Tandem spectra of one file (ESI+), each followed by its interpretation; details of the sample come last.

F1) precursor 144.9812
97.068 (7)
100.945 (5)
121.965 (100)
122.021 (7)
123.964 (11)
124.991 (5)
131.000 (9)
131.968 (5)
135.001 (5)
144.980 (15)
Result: Likely inorganic or metal-containing ion. This scan alone may not settle the call. Confidence 0.78. tR 145 s.

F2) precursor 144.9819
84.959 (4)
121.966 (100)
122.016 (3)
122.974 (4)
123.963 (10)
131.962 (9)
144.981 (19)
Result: Likely inorganic or metal-containing ion. Confidence 0.80. tR 177 s.

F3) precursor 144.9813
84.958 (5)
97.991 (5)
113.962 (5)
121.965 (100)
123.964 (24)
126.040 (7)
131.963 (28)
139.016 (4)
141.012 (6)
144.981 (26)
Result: Likely inorganic or metal-containing ion. Confidence 0.80. tR 211 s.

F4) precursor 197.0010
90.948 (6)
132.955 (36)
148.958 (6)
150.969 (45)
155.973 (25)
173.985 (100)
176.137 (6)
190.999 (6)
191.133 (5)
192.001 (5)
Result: Likely inorganic or metal-containing ion. Confidence 0.80. tR 288 s.

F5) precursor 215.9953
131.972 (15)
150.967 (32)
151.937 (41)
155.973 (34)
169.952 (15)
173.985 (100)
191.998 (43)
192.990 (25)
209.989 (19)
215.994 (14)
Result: Losses from the precursor: C2H2O to 173.985, C2H6O to 169.952, C2H4O2 to 155.973. tR 304 s.

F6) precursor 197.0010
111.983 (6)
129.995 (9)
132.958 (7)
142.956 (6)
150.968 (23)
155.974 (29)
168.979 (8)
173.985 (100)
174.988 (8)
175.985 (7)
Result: Likely inorganic or metal-containing ion. Confidence 0.80. tR 319 s.

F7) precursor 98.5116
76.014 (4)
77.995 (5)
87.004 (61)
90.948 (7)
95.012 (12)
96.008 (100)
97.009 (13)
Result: Not annotated. tR 429 s.

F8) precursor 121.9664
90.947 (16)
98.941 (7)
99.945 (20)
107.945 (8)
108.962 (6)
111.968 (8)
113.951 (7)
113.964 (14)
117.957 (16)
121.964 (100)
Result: Likely inorganic or metal-containing ion. Confidence 0.80. tR 431 s.

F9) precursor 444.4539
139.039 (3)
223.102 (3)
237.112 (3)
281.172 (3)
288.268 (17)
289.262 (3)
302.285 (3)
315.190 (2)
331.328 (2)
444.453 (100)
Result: Unknown. tR 532 s.

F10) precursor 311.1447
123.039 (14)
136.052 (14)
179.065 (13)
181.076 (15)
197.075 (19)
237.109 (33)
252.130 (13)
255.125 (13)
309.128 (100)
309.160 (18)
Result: Candidate ion formulas, none certain: C11H23N2O8+ 0.17. tR 575 s.

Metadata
Mass spectrometer: maXis
Sample: method: reverse phase C18, ESI positive, maXis II; run type: blank
Title: twin study
